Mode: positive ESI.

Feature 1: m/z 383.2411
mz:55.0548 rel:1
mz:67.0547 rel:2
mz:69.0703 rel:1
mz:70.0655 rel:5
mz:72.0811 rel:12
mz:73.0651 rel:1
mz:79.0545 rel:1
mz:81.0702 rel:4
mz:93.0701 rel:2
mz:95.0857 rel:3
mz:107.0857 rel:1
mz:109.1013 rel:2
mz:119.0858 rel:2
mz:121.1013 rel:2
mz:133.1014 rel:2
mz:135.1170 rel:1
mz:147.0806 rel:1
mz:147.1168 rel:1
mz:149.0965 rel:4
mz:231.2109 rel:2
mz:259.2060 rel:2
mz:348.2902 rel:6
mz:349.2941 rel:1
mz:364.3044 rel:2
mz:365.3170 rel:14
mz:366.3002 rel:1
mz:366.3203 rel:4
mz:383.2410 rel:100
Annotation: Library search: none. Formula: undetermined. Fragments with one fitting formula: 149.0965 C10H13O+, 147.1168 C11H15+, 119.0858 C9H11+, 109.1013 C8H13+, 107.0857 C8H11+, 95.0857 C7H11+, 93.0701 C7H9+, 81.0702 C6H9+, 79.0545 C6H7+, 73.0651 C4H9O+, 72.0811 C4H10N+, 70.0655 C4H8N+, 69.0703 C5H9+, 67.0547 C5H7+, 55.0548 C4H7+. Often a marker: 70.0655 (proline immonium); isomers are possible. Elutes at 248 s.

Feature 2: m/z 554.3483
mz:59.0496 rel:17 annotation:C3H7O+
mz:67.0546 rel:9 annotation:C5H7+
mz:81.0701 rel:16 annotation:C6H9+
mz:89.0598 rel:11
mz:93.0701 rel:8 annotation:C7H9+
mz:95.0857 rel:13 annotation:C7H11+
mz:107.0856 rel:9 annotation:C8H11+
mz:109.1013 rel:16 annotation:C8H13+
mz:119.0857 rel:9 annotation:C9H11+
mz:121.1014 rel:10
mz:123.1169 rel:9 annotation:C9H15+
mz:125.0962 rel:11 annotation:C8H13O+
mz:133.0862 rel:13
mz:133.1012 rel:8
mz:135.1168 rel:7
mz:136.0759 rel:100 annotation:C8H10NO+
mz:147.1170 rel:9 annotation:C11H15+
mz:149.0963 rel:8 annotation:C10H13O+
mz:151.1120 rel:7 annotation:C10H15O+
mz:159.1172 rel:12 annotation:C12H15+
mz:161.1321 rel:9 annotation:C12H17+
mz:165.0549 rel:51 annotation:C9H9O3+
mz:171.1171 rel:9 annotation:C13H15+
mz:182.0814 rel:70 annotation:C9H12NO3+
mz:187.1481 rel:7 annotation:C14H19+
mz:189.1277 rel:6 annotation:C13H17O+
mz:213.1638 rel:9 annotation:C16H21+
mz:337.2518 rel:18
Annotation: Likely formula C33H47NO6 ([M+H]+, ion C33H48NO6+). Elutes at 269 s.

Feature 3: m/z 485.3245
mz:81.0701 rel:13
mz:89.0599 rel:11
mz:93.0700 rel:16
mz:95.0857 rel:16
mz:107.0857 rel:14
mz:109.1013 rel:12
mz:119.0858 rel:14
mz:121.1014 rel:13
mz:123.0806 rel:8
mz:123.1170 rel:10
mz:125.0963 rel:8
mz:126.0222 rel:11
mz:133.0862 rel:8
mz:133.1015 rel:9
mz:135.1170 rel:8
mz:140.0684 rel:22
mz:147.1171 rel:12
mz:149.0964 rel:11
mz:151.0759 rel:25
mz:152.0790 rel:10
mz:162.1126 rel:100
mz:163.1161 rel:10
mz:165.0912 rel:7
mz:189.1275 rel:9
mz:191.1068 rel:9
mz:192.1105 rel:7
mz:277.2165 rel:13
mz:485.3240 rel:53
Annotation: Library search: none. Formula: undetermined. Fragments with one fitting formula: 162.1126 C7H16NO3+, 151.0759 C9H11O2+, 149.0964 C10H13O+, 147.1171 C11H15+, 125.0963 C8H13O+, 123.1170 C9H15+, 123.0806 C8H11O+, 119.0858 C9H11+, 109.1013 C8H13+, 107.0857 C8H11+, 95.0857 C7H11+, 93.0700 C7H9+, 89.0599 C4H9O2+, 81.0701 C6H9+. Elutes at 251 s.

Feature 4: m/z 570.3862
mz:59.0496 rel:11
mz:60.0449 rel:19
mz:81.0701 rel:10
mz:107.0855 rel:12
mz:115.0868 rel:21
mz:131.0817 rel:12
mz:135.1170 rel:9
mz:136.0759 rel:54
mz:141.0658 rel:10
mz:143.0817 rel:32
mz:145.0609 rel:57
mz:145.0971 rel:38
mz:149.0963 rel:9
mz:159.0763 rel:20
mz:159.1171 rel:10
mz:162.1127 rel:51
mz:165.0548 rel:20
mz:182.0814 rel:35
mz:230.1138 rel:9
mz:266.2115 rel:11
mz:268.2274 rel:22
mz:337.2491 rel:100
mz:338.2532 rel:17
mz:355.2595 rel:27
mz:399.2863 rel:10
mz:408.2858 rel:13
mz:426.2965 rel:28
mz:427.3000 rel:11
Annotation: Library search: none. Tentative formulas, best first: C28H52N5O7+ 0.35. Fragments with one fitting formula: 162.1127 C7H16NO3+, 159.1171 C12H15+, 159.0763 C6H11N2O3+, 149.0963 C10H13O+, 145.0971 C6H13N2O2+, 145.0609 C5H9N2O3+, 143.0817 C6H11N2O2+, 141.0658 C6H9N2O2+, 136.0759 C8H10NO+, 131.0817 C5H11N2O2+, 115.0868 C5H11N2O+, 107.0855 C8H11+, 81.0701 C6H9+, 60.0449 C2H6NO+, 59.0496 C3H7O+. Often a marker: 136.0759 (tyrosine immonium); isomers are possible. Elutes at 269 s.

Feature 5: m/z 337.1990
mz:67.0546 rel:4 annotation:C5H7+
mz:69.0703 rel:3 annotation:C5H9+
mz:81.0702 rel:6 annotation:C6H9+
mz:83.0857 rel:2 annotation:C6H11+
mz:93.0701 rel:3 annotation:C7H9+
mz:95.0857 rel:7 annotation:C7H11+
mz:105.0701 rel:2 annotation:C8H9+
mz:107.0857 rel:4 annotation:C8H11+
mz:109.1014 rel:5 annotation:C8H13+
mz:119.0856 rel:3 annotation:C9H11+
mz:121.1014 rel:5
mz:123.1171 rel:3 annotation:C9H15+
mz:131.0857 rel:2 annotation:C10H11+
mz:133.1014 rel:3
mz:135.1172 rel:4
mz:143.0856 rel:2 annotation:C11H11+
mz:145.1013 rel:4 annotation:C11H13+
mz:147.1169 rel:2 annotation:C11H15+
mz:159.1170 rel:3 annotation:C12H15+
mz:175.1483 rel:2 annotation:C13H19+
mz:199.1481 rel:2 annotation:C15H19+
mz:209.1325 rel:3 annotation:C16H17+
mz:227.1430 rel:3 annotation:C16H19O+
mz:255.1746 rel:3
mz:303.2322 rel:3
mz:309.2579 rel:2
mz:319.2424 rel:5
mz:337.1991 rel:100 annotation:precursor
Annotation: Likely formula C17H30O5 ([M+Na]+, ion C17H30NaO5+). This ion alone may not settle the call. Elutes at 270 s.

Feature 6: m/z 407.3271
mz:67.0542 rel:13 annotation:C5H7+
mz:81.0697 rel:24 annotation:C6H9+
mz:93.0700 rel:16 annotation:C7H9+
mz:95.0856 rel:21 annotation:C7H11+
mz:107.0856 rel:15 annotation:C8H11+
mz:109.1013 rel:18 annotation:C8H13+
mz:114.0915 rel:21 annotation:C6H12NO+
mz:121.1013 rel:14
mz:131.1181 rel:12 annotation:C6H15N2O+
mz:133.1013 rel:12
mz:135.1169 rel:13
mz:147.1170 rel:14 annotation:C11H15+
mz:161.1326 rel:14 annotation:C12H17+
mz:213.1640 rel:14 annotation:C16H21+
mz:277.2164 rel:15 annotation:C18H29O2+
mz:309.2578 rel:18 annotation:C23H33+ (CH10N2O3 lost)
mz:319.2423 rel:15
mz:327.2685 rel:19 annotation:C23H35O+ (CH8N2O2 lost)
mz:337.2529 rel:50
mz:338.2562 rel:14
mz:354.2794 rel:27 annotation:C24H36NO+ (2 H2O + NH3 lost)
mz:355.2635 rel:63
mz:356.2670 rel:13
mz:359.1889 rel:12
mz:372.2900 rel:100 annotation:C24H38NO2+ (H2O + NH3 lost)
mz:373.2736 rel:26
mz:373.2939 rel:27
mz:390.3004 rel:18 annotation:C24H40NO3+ (NH3 lost)
Annotation: The ion is C24H43N2O3+. This scan alone may not settle the call. Elutes at 259 s.

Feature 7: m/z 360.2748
mz:67.0547 rel:9 annotation:C5H7+
mz:69.0703 rel:6 annotation:C5H9+
mz:79.0545 rel:3
mz:81.0702 rel:13 annotation:C6H9+
mz:85.0286 rel:4
mz:93.0701 rel:6 annotation:C7H9+
mz:95.0857 rel:12 annotation:C7H11+
mz:97.0649 rel:10 annotation:C6H9O+
mz:97.1012 rel:4
mz:99.0442 rel:6 annotation:C5H7O2+
mz:105.0336 rel:36 annotation:C7H5O+
mz:107.0857 rel:5 annotation:C8H11+
mz:109.1014 rel:7 annotation:C8H13+
mz:111.0806 rel:3
mz:119.0858 rel:4 annotation:C9H11+
mz:121.1014 rel:11
mz:123.0806 rel:5 annotation:C8H11O+
mz:125.0962 rel:4 annotation:C8H13O+
mz:133.1013 rel:4
mz:135.1170 rel:9
mz:139.1120 rel:4
mz:149.1328 rel:4 annotation:C11H17+
mz:163.0756 rel:100 annotation:C10H11O2+
mz:164.0790 rel:10
mz:259.2059 rel:4
mz:277.2165 rel:13 annotation:C18H29O2+ (CH9NO3 lost)
mz:295.2271 rel:12 annotation:C18H31O3+ (CH7NO2 lost)
mz:327.2535 rel:5
Annotation: Likely formula C19H34O5 ([M+NH4]+, ion C19H38NO5+). Elutes at 270 s.

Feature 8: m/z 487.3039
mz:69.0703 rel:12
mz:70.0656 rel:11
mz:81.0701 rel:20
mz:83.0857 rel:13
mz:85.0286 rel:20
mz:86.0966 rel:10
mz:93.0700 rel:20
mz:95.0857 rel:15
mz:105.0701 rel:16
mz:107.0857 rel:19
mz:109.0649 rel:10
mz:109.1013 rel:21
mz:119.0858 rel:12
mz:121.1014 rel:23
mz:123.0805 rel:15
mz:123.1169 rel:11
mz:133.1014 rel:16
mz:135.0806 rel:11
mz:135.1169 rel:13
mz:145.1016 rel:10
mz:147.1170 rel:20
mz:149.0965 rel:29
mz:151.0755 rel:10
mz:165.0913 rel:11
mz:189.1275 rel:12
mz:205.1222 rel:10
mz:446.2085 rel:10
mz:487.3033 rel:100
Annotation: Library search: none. Formula: undetermined. Fragments with one fitting formula: 165.0913 C10H13O2+, 149.0965 C10H13O+, 147.1170 C11H15+, 145.1016 C11H13+, 135.0806 C9H11O+, 123.1169 C9H15+, 123.0805 C8H11O+, 119.0858 C9H11+, 109.1013 C8H13+, 109.0649 C7H9O+, 107.0857 C8H11+, 105.0701 C8H9+, 95.0857 C7H11+, 93.0700 C7H9+, 86.0966 C5H12N+, 85.0286 C4H5O2+, 83.0857 C6H11+, 81.0701 C6H9+, 70.0656 C4H8N+, 69.0703 C5H9+. Often a marker: 86.0966 (leucine or isoleucine immonium), 70.0656 (proline immonium); isomers are possible. Elutes at 270 s.

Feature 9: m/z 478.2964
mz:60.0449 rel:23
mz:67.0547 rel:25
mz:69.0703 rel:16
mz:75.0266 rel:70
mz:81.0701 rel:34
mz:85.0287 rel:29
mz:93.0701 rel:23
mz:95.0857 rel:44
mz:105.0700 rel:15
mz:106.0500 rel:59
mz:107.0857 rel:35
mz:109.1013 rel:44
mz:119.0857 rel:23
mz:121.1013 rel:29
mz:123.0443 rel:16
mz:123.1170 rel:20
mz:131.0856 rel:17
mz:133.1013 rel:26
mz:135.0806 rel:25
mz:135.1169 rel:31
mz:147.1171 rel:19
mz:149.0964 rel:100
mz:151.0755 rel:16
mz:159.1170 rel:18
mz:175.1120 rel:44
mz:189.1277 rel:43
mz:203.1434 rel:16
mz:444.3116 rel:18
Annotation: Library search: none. Formula: undetermined. Fragments with one fitting formula: 159.1170 C12H15+, 149.0964 C10H13O+, 147.1171 C11H15+, 135.0806 C9H11O+, 131.0856 C10H11+, 123.1170 C9H15+, 123.0443 C7H7O2+, 119.0857 C9H11+, 109.1013 C8H13+, 107.0857 C8H11+, 106.0500 C3H8NO3+, 105.0700 C8H9+, 95.0857 C7H11+, 93.0701 C7H9+, 85.0287 C4H5O2+, 81.0701 C6H9+, 69.0703 C5H9+, 67.0547 C5H7+, 60.0449 C2H6NO+. Elutes at 245 s.

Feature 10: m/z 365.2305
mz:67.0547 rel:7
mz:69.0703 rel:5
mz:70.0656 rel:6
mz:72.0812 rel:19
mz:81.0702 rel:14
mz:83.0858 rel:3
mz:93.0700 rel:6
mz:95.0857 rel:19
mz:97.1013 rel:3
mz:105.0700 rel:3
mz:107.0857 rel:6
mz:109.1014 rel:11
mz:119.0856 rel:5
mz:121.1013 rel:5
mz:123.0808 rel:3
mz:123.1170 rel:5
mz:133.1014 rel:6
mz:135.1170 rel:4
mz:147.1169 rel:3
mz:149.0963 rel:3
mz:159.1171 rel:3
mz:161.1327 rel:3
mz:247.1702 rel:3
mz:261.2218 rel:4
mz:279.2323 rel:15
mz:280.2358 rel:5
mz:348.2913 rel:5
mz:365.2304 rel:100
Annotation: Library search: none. Formula: undetermined. Fragments with one fitting formula: 161.1327 C12H17+, 159.1171 C12H15+, 149.0963 C10H13O+, 147.1169 C11H15+, 123.1170 C9H15+, 123.0808 C8H11O+, 119.0856 C9H11+, 109.1014 C8H13+, 107.0857 C8H11+, 105.0700 C8H9+, 97.1013 C7H13+, 95.0857 C7H11+, 93.0700 C7H9+, 83.0858 C6H11+, 81.0702 C6H9+, 72.0812 C4H10N+, 70.0656 C4H8N+, 69.0703 C5H9+, 67.0547 C5H7+. Often a marker: 70.0656 (proline immonium); isomers are possible. Elutes at 250 s.

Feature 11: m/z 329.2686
mz:67.0547 rel:20 annotation:C5H7+
mz:69.0703 rel:9 annotation:C5H9+
mz:71.0859 rel:15 annotation:C5H11+
mz:79.0545 rel:7 annotation:C6H7+
mz:81.0701 rel:33 annotation:C6H9+
mz:83.0857 rel:7 annotation:C6H11+
mz:93.0700 rel:11 annotation:C7H9+
mz:95.0856 rel:29 annotation:C7H11+
mz:98.9843 rel:100
mz:99.0806 rel:13 annotation:C6H11O+
mz:105.0700 rel:6 annotation:C8H9+
mz:107.0856 rel:11 annotation:C8H11+
mz:109.1013 rel:17 annotation:C8H13+
mz:119.0857 rel:7 annotation:C9H11+
mz:121.1013 rel:12
mz:123.1169 rel:10 annotation:C9H15+
mz:133.1014 rel:9
mz:135.1170 rel:8
mz:147.1170 rel:7 annotation:C11H15+
mz:149.1327 rel:8 annotation:C11H17+
mz:151.1119 rel:9 annotation:C10H15O+
mz:159.1170 rel:6 annotation:C12H15+
mz:161.1328 rel:7 annotation:C12H17+
mz:174.9922 rel:8
mz:261.2216 rel:7 annotation:C18H29O+ (CH8O3 lost)
mz:277.2166 rel:11 annotation:C18H29O2+ (CH8O2 lost)
mz:279.2321 rel:15 annotation:C18H31O2+ (CH6O2 lost)
mz:294.3158 rel:12
Annotation: The ion is C19H37O4+. Likely class: Fatty Acyls. Elutes at 266 s.

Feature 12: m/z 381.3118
mz:67.0547 rel:11 annotation:C5H7+
mz:69.0703 rel:9 annotation:C5H9+
mz:70.0655 rel:26 annotation:C4H8N+
mz:72.0811 rel:39 annotation:C4H10N+
mz:75.0266 rel:30
mz:81.0701 rel:18 annotation:C6H9+
mz:85.0286 rel:14 annotation:C4H5O2+
mz:93.0701 rel:20 annotation:C7H9+
mz:95.0857 rel:17 annotation:C7H11+
mz:102.0915 rel:26 annotation:C5H12NO+
mz:104.1071 rel:16 annotation:C5H14NO+
mz:107.0857 rel:10 annotation:C8H11+
mz:109.1014 rel:10 annotation:C8H13+
mz:121.1014 rel:11
mz:131.0856 rel:11 annotation:C10H11+
mz:151.0756 rel:35 annotation:C9H11O2+
mz:159.0810 rel:9 annotation:C11H11O+
mz:173.0963 rel:21 annotation:C12H13O+
mz:187.1118 rel:10 annotation:C13H15O+
mz:191.1069 rel:14 annotation:C12H15O2+
mz:230.1574 rel:15
mz:257.1902 rel:100
mz:258.1938 rel:23
mz:274.2173 rel:10
mz:328.2636 rel:25 annotation:C22H34NO+ (2 H2O + NH3 lost)
mz:345.2903 rel:16 annotation:C22H37N2O+ (2 H2O lost)
mz:346.2743 rel:21 annotation:C22H36NO2+ (H2O + NH3 lost)
mz:363.3011 rel:45 annotation:C22H39N2O2+ (H2O lost)
Annotation: Best ion formula, uncertain: C22H41N2O3+. Elutes at 270 s.

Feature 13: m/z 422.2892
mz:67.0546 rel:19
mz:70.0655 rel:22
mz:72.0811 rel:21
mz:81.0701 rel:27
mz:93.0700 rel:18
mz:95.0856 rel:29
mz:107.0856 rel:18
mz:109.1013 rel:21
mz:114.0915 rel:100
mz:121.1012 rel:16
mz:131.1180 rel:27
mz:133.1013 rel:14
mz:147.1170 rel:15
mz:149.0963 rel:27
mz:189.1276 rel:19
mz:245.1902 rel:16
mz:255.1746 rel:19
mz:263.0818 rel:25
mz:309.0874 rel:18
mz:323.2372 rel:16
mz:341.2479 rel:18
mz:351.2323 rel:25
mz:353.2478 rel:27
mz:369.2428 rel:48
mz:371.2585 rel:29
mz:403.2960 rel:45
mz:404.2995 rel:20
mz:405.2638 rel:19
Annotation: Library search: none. Formula: undetermined. Mass differences fit NH3 to 405.2638. Fragments with one fitting formula: 149.0963 C10H13O+, 147.1170 C11H15+, 131.1180 C6H15N2O+, 114.0915 C6H12NO+, 109.1013 C8H13+, 107.0856 C8H11+, 95.0856 C7H11+, 93.0700 C7H9+, 81.0701 C6H9+, 72.0811 C4H10N+, 70.0655 C4H8N+, 67.0546 C5H7+. Often a marker: 70.0655 (proline immonium); isomers are possible. Elutes at 258 s.

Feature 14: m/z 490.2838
mz:67.0546 rel:9 annotation:C5H7+
mz:81.0702 rel:25 annotation:C6H9+
mz:93.0701 rel:20 annotation:C7H9+
mz:95.0857 rel:22 annotation:C7H11+
mz:107.0858 rel:23 annotation:C8H11+
mz:109.1014 rel:19 annotation:C8H13+
mz:119.0857 rel:15 annotation:C9H11+
mz:121.1014 rel:20
mz:123.1169 rel:11 annotation:C9H15+
mz:133.1015 rel:16
mz:135.1171 rel:20
mz:145.1013 rel:8 annotation:C11H13+
mz:147.1171 rel:22 annotation:C11H15+
mz:149.0964 rel:35 annotation:C10H13O+
mz:149.1327 rel:14 annotation:C11H17+
mz:161.1328 rel:13 annotation:C12H17+
mz:165.0913 rel:8 annotation:C10H13O2+
mz:175.1120 rel:9 annotation:C12H15O+
mz:175.1482 rel:18 annotation:C13H19+
mz:189.1275 rel:28 annotation:C13H17O+
mz:189.1640 rel:8 annotation:C14H21+
mz:195.1383 rel:12 annotation:C12H19O2+
mz:215.1797 rel:12 annotation:C16H23+
mz:243.2111 rel:8 annotation:C18H27+
mz:321.2580 rel:8
mz:339.2688 rel:20
mz:357.2793 rel:100
mz:358.2828 rel:25
Annotation: Best ion formula, uncertain: C24H44NO7S+. Elutes at 244 s.

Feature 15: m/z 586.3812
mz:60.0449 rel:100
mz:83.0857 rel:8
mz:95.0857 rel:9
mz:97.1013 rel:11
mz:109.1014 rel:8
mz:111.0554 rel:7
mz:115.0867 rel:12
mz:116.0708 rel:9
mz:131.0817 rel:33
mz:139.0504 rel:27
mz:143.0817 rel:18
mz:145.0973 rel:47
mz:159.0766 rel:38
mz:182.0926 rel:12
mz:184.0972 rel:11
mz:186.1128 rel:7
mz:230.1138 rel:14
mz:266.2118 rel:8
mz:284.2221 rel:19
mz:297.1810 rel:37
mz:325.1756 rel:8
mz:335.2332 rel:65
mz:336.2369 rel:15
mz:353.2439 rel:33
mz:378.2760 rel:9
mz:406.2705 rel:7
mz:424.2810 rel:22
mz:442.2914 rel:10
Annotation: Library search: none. Tentative formulas, best first: C28H52N5O8+ 0.58. Top candidate: [M+H]+ of C28H51N5O8. If C28H52N5O8+: fragments: 442.2914 C22H40N3O6+, 424.2810 C22H38N3O5+, 406.2705 C22H36N3O4+, 378.2760 C21H36N3O3+, 353.2439 C19H33N2O4+, 335.2332 C19H31N2O3+, 325.1756 C16H25N2O5+, 297.1810 C15H25N2O4+, 284.2221 C16H30NO3+, 266.2118 C16H28NO2+, 230.1138 C9H16N3O4+, 186.1128 C9H16NO3+, 184.0972 C9H14NO3+, 182.0926 C8H12N3O2+, 159.0766 C6H11N2O3+, 145.0973 C6H13N2O2+, 143.0817 C6H11N2O2+, 139.0504 C6H7N2O2+, 131.0817 C5H11N2O2+, 116.0708 C5H10NO2+, 115.0867 C5H11N2O+, 111.0554 C5H7N2O+, 109.1014 C8H13+, 97.1013 C7H13+, 95.0857 C7H11+, 83.0857 C6H11+, 60.0449 C2H6NO+. Elutes at 255 s.

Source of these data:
Species: Mus musculus
Acquired on: Q Exactive
Study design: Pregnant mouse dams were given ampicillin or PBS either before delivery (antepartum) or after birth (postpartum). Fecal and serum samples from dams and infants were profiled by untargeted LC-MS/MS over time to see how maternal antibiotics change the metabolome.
Run details: method: C18 positive mode DDA Q Exactive; material: feces
Study: Maternal Infant Mouse Antibiotics
Tags: antibiotics, milk
Repository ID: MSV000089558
